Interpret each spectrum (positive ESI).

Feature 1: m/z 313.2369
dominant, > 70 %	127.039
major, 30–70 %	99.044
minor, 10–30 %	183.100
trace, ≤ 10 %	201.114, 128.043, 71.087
C18H33O4+; most likely C18H32O4 as [M+H]+. No structure assigned. A better scan would help confirm this. tR 9.5 min.
Peak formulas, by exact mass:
- m/z 99.044 C5H7O2+
- m/z 127.039 C6H7O3+

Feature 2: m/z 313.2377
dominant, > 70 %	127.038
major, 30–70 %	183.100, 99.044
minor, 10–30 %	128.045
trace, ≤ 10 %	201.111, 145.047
C18H33O4+; most likely C18H32O4 as [M+H]+. No structure assigned. A better scan would help confirm this. tR 9.5 min.
Peak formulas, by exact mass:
- m/z 99.044 C5H7O2+
- m/z 127.038 C6H7O3+
- m/z 201.111 C10H17O4+

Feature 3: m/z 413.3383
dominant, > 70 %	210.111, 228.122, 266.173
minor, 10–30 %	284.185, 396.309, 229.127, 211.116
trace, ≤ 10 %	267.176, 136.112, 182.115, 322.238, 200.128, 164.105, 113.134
C23H45N2O4+; most likely C23H41NO4 as [M+NH4]+. No structure assigned. tR 9.9 min.
Peak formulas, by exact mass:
- m/z 136.112 C9H14N+
- m/z 200.128 C10H18NO3+
- m/z 210.111 C11H16NO3+
- m/z 228.122 C11H18NO4+
- m/z 284.185 C15H26NO4+
- m/z 396.309 C23H42NO4+ loss of NH3

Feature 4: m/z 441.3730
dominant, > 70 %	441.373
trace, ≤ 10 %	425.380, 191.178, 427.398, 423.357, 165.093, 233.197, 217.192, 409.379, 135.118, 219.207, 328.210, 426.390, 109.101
Ion formula C30H49O2+; adduct and structure open. tR 9.6 min.

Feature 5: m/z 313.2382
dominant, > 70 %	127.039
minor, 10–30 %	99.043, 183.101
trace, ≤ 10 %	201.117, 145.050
C18H33O4+; most likely C18H32O4 as [M+H]+. No structure assigned. A better scan would help confirm this. tR 9.4 min.
Peak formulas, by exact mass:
- m/z 99.043 C5H7O2+
- m/z 127.039 C6H7O3+
- m/z 145.050 C6H9O4+
- m/z 183.101 C10H15O3+

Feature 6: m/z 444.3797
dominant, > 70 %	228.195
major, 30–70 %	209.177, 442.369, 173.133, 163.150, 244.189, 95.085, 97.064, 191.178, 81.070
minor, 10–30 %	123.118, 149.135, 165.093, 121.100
Fragments with one fitting formula: 173.133 C13H17+, 95.085 C7H11+, 81.070 C6H9+. Formula: undetermined. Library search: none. tR 9.8 min.

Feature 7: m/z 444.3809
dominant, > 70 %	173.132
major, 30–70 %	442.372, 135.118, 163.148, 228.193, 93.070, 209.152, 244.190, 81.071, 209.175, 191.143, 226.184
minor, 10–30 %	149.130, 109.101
Ion formula probably C29H50NO2+. A better scan would help confirm this. tR 9.9 min.

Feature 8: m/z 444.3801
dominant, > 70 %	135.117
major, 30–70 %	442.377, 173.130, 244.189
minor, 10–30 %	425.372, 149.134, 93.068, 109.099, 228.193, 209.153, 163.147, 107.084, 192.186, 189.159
Fragments with one fitting formula: 107.084 C8H11+. Formula: undetermined. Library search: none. tR 9.9 min.

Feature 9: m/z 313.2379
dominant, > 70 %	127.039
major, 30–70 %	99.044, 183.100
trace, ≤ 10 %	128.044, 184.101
C18H33O4+; most likely C18H32O4 as [M+H]+. No structure assigned. A better scan would help confirm this. tR 9.5 min.
Peak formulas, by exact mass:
- m/z 99.044 C5H7O2+
- m/z 127.039 C6H7O3+

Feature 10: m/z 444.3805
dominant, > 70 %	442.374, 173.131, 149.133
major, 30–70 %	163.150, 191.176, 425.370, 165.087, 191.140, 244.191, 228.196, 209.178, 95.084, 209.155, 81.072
Fragments with one fitting formula: 95.084 C7H11+. Formula: undetermined. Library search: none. tR 9.8 min.

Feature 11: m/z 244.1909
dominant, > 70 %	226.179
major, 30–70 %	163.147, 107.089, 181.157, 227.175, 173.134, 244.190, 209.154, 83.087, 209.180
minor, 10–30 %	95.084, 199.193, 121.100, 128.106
C13H26NO3+; most likely C13H25NO3 as [M+H]+. No structure assigned. tR 9.9 min.

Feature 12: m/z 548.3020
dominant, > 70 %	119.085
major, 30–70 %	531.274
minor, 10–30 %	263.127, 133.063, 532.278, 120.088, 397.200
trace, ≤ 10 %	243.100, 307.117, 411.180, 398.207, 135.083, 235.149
C33H42NO6+; most likely C33H38O6 as [M+NH4]+. No structure assigned. tR 9.6 min.
Peak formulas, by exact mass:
- m/z 119.085 C9H11+
- m/z 235.149 C18H19+
- m/z 243.100 C15H15O3+
- m/z 263.127 C15H19O4+
- m/z 307.117 C16H19O6+
- m/z 397.200 C24H29O5+
- m/z 411.180 C24H27O6+
- m/z 531.274 C33H39O6+ loss of NH3

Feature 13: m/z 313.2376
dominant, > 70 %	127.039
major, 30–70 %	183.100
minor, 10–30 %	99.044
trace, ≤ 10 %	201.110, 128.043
C18H33O4+; most likely C18H32O4 as [M+H]+. No structure assigned. A better scan would help confirm this. tR 9.4 min.
Peak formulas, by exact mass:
- m/z 99.044 C5H7O2+
- m/z 127.039 C6H7O3+

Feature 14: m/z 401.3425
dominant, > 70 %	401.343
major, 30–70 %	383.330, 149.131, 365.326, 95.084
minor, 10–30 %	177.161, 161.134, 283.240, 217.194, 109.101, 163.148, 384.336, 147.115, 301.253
Ion formula C27H45O2+; adduct and structure open. tR 9.3 min.

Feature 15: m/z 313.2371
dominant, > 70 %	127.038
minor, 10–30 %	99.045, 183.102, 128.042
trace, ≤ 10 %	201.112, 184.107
C18H33O4+; most likely C18H32O4 as [M+H]+. No structure assigned. A better scan would help confirm this. tR 9.4 min.
Peak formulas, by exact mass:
- m/z 99.045 C5H7O2+
- m/z 127.038 C6H7O3+
- m/z 183.102 C10H15O3+
- m/z 201.112 C10H17O4+

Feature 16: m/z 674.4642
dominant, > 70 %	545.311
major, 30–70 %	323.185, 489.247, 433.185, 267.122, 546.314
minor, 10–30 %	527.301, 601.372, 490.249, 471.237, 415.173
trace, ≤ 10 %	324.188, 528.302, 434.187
[M+NH4]+ of C39H60O8; a weak lead is CC(C)(C)c1cc(CCC(=O)OCC(CO)(CO)COC(=O)CCc2cc(C(C)(C)C)c(O)c(C(C)(C)C)c2)cc(C(C)(C)C)c1O or something close to it. tR 9.8 min.
Peak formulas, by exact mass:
- m/z 267.122 C14H19O5+
- m/z 323.185 C18H27O5+
- m/z 433.185 C23H29O8+
- m/z 489.247 C27H37O8+
- m/z 545.311 C31H45O8+
- m/z 601.372 C35H53O8+ loss of C4H11N
Possible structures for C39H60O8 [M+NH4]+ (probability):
- 0.43 CC(C)(C)c1cc(CCC(=O)OCC(CO)(CO)COC(=O)CCc2cc(C(C)(C)C)c(O)c(C(C)(C)C)c2)cc(C(C)(C)C)c1O
- 0.57 something else

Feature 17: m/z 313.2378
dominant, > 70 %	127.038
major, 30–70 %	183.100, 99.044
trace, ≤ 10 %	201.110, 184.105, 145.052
Ion formula C18H33O4+; adduct and structure open. A better scan would help confirm this. tR 9.5 min.

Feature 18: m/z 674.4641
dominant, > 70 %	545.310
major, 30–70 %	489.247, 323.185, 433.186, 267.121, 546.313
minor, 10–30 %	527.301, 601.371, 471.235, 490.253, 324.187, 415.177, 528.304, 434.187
[M+NH4]+ of C39H60O8; a weak lead is CC(C)(C)c1cc(CCC(=O)OCC(CO)(CO)COC(=O)CCc2cc(C(C)(C)C)c(O)c(C(C)(C)C)c2)cc(C(C)(C)C)c1O or something close to it. tR 9.8 min.
Peak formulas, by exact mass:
- m/z 267.121 C14H19O5+
- m/z 323.185 C18H27O5+
- m/z 433.186 C23H29O8+
- m/z 489.247 C27H37O8+
- m/z 545.310 C31H45O8+
- m/z 601.371 C35H53O8+ loss of C4H11N
Possible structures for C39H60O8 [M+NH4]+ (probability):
- 0.43 CC(C)(C)c1cc(CCC(=O)OCC(CO)(CO)COC(=O)CCc2cc(C(C)(C)C)c(O)c(C(C)(C)C)c2)cc(C(C)(C)C)c1O
- 0.57 something else

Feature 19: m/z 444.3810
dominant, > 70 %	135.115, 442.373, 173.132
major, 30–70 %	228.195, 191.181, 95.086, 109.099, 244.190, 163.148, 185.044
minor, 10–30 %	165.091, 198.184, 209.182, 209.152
Ion formula probably C29H50NO2+. A better scan would help confirm this. tR 9.9 min.

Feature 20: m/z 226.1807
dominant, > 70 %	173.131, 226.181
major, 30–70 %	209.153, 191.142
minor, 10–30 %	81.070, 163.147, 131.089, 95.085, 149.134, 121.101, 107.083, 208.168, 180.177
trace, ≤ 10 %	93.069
Ion formula C13H24NO2+; adduct and structure open. tR 9.8 min.
Peak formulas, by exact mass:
- m/z 81.070 C6H9+
- m/z 93.069 C7H9+
- m/z 95.085 C7H11+
- m/z 191.142 C13H19O+ loss of H2O + NH3
- m/z 208.168 C13H22NO+ loss of H2O
- m/z 209.153 C13H21O2+ loss of NH3
- m/z 226.181 precursor

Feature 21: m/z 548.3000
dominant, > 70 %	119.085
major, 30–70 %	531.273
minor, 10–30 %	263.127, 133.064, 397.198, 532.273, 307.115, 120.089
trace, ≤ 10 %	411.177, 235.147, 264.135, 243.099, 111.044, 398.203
C33H42NO6+; most likely C33H38O6 as [M+NH4]+. No structure assigned. tR 9.6 min.
Peak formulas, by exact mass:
- m/z 111.044 C6H7O2+
- m/z 119.085 C9H11+
- m/z 133.064 C9H9O+
- m/z 235.147 C18H19+
- m/z 263.127 C15H19O4+
- m/z 531.273 C33H39O6+ loss of NH3

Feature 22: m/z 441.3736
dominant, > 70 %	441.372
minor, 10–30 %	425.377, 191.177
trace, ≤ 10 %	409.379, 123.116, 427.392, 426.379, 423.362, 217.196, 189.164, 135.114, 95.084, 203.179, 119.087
Ion formula C30H49O2+; adduct and structure open. tR 9.6 min.

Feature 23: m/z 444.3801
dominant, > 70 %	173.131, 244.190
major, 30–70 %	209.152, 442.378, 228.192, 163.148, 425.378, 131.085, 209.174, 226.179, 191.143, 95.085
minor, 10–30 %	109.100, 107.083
Fragments with one fitting formula: 131.085 C10H11+, 95.085 C7H11+. Formula: undetermined. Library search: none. tR 9.8 min.

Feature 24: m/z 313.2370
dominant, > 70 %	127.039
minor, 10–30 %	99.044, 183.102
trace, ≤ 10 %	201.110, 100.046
C18H33O4+; most likely C18H32O4 as [M+H]+. No structure assigned. A better scan would help confirm this. tR 9.4 min.
Peak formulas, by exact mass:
- m/z 99.044 C5H7O2+
- m/z 127.039 C6H7O3+
- m/z 183.102 C10H15O3+

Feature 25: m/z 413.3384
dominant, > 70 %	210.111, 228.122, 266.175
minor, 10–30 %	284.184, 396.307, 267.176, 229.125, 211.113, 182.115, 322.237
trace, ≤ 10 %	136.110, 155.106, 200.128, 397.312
C23H45N2O4+; most likely C23H41NO4 as [M+NH4]+. No structure assigned. tR 9.9 min.
Peak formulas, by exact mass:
- m/z 155.106 C9H15O2+
- m/z 200.128 C10H18NO3+
- m/z 210.111 C11H16NO3+
- m/z 228.122 C11H18NO4+
- m/z 284.184 C15H26NO4+

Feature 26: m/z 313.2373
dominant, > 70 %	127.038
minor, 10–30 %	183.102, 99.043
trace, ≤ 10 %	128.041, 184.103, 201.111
C18H33O4+; most likely C18H32O4 as [M+H]+. No structure assigned. A better scan would help confirm this. tR 9.5 min.
Peak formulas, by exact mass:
- m/z 127.038 C6H7O3+
- m/z 183.102 C10H15O3+
- m/z 201.111 C10H17O4+

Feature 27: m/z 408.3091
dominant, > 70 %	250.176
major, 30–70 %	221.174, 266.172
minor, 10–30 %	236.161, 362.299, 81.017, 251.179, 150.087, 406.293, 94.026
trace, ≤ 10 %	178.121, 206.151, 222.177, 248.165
Ion formula probably C22H43NNaO4+. This ion alone may not settle the call. tR 9.8 min.
Peak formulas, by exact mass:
- m/z 81.017 CH5O4+
- m/z 94.026 C3H5NNaO+
- m/z 178.121 C9H17NNaO+
- m/z 206.151 C11H21NNaO+
- m/z 221.174 C11H25O4+
- m/z 236.161 C12H23NNaO2+
- m/z 250.176 C13H25NNaO2+
- m/z 266.172 C13H25NNaO3+

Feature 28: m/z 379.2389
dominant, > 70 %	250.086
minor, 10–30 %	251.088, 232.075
Ion formula probably C24H31N2O2+. The call may need more than this one scan. tR 9.0 min.
Peak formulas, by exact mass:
- m/z 250.086 C16H12NO2+
Possible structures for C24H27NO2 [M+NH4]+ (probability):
- 0.25 Octocrylene, CCCCC(CC)COC(=O)C(C#N)=C(c1ccccc1)c1ccccc1
- 0.75 something else

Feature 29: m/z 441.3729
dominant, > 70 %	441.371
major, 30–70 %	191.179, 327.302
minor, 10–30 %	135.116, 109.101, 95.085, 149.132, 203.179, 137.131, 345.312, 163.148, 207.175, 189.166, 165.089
Ion formula C30H49O2+; adduct and structure open. A better scan would help confirm this. tR 9.9 min.

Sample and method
Source given for the study: eudicotyledons
Acquired on: Maxis II q-TOF
Preparation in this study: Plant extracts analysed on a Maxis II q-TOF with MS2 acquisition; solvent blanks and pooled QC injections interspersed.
Data set: Various plant parts
Tags: Euphorbia, LC-MS
Repository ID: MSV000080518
